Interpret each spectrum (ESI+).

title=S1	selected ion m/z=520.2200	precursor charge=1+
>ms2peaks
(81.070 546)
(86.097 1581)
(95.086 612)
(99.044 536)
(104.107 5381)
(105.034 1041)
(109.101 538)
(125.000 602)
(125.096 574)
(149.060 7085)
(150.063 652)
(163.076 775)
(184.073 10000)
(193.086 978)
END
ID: Small ions: 109.101 C8H13+, 104.107 C5H14NO+, 95.086 C7H11+, 86.097 C5H12N+, 81.070 C6H9+. Often a marker: 104.107 (choline); isomers are possible. No formula scored well. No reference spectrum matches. Retention time: 233 s.

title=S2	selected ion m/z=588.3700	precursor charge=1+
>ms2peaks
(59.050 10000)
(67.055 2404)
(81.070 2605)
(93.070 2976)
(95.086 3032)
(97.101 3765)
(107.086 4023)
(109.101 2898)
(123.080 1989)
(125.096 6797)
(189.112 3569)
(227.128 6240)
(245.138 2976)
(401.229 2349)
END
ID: Assigned ions: 227.128 C12H19O4+, 107.086 C8H11+, 59.050 C3H7O+. Likely formula C30H50O10 ([M+NH4]+, ion C30H54NO10+). Retention time: 234 s.

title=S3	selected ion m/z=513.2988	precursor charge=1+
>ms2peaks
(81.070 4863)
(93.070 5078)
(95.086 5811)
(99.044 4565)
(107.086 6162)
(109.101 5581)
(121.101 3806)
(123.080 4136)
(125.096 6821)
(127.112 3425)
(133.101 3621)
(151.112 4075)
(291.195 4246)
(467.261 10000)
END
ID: Small ions: 109.101 C8H13+, 107.086 C8H11+, 95.086 C7H11+, 93.070 C7H9+, 81.070 C6H9+. Ranked ion formulas (unconfirmed): C34H41O4+ (score 0.34, explains 100%). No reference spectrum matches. Retention time: 233 s.

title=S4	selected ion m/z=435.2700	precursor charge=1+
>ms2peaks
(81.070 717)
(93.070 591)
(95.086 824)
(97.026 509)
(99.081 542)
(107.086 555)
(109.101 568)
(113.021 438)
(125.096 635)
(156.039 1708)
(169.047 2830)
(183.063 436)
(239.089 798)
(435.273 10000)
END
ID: Tentative composition C23H40NaO6+. This ion alone may not settle the call. Retention time: 233 s.

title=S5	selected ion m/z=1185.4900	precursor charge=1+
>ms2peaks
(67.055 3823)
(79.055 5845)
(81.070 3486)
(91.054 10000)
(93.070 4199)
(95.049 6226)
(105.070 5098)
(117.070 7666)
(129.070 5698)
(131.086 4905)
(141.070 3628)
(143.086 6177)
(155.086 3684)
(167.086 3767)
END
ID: Small ions: 143.086 C11H11+, 131.086 C10H11+, 129.070 C10H9+, 117.070 C9H9+, 105.070 C8H9+, 93.070 C7H9+, 91.054 C7H7+, 79.055 C6H7+. Often a marker: 91.054 (benzyl or tropylium); isomers are possible. No formula scored well. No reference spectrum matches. Retention time: 232 s.

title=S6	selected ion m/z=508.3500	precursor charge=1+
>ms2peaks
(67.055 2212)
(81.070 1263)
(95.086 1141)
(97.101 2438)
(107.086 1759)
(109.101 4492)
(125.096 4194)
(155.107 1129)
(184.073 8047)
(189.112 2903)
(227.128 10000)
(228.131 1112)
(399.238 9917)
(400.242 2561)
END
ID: Small ions: 109.101 C8H13+, 107.086 C8H11+, 97.101 C7H13+, 95.086 C7H11+, 81.070 C6H9+, 67.055 C5H7+. No formula scored well. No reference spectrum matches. Retention time: 232 s.

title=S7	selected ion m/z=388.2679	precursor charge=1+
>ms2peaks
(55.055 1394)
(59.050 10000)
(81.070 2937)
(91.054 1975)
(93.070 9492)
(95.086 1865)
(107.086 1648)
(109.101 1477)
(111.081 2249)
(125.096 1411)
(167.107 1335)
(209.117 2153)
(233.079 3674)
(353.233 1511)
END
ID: Precursor loses H2O + NH3 to 353.233. Peaks explained: 93.070 C7H9+, 81.070 C6H9+, 59.050 C3H7O+. Likely formula C20H34O6 ([M+NH4]+, ion C20H38NO6+). Retention time: 234 s.
Structure candidates for C20H34O6 [M+NH4]+, most likely first: 0.11 C=C1CC(C)C(O)C(C)C(O)C(C)C(=O)OC(C)C(C)C(O)C(C)C1=O | 0.07 CCC1OC(=O)C(C)C(=O)C(C)C(O)C(C)CCC(=O)C(C)C(O)C1C | 0.82 other

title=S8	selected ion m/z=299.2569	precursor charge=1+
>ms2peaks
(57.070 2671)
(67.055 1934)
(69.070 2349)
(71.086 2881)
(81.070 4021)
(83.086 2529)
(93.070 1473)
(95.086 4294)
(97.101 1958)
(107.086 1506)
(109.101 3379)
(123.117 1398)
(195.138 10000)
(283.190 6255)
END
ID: Likely formula C18H34O3 ([M+H]+, ion C18H35O3+). Retention time: 235 s.

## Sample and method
Species: Homo sapiens
Mass spectrometer: Q Exactive
This injection: material: oral cavity swab; method: C18 reverse phase, positive ESI, Q Exactive; time: day 2; extract: ethanol-water (9:1)
